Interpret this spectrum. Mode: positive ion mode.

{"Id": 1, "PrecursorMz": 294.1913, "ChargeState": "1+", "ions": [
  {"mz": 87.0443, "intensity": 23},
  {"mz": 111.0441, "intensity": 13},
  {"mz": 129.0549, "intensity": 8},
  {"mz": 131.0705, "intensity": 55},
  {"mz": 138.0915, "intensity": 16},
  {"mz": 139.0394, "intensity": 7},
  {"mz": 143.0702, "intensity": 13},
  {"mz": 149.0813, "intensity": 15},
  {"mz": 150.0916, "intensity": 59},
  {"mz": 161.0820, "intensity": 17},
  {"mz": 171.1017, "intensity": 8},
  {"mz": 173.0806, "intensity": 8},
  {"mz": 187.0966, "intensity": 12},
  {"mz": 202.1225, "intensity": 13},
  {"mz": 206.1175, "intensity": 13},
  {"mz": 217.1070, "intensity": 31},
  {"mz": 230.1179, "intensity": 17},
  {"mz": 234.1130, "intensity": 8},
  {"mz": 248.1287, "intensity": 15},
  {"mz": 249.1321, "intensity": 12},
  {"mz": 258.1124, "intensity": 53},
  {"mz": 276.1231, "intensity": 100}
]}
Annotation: Best ion formula, uncertain: C13H28NO6+. This scan alone may not settle the call. Observed at 302 s.

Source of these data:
Source given for the study: environmental samples
Mass spectrometer: Q Exactive
Material: reef water dissolved organic matter
Setting: coral reef
Study: Moorea2021 Diel PearlJam Recharge
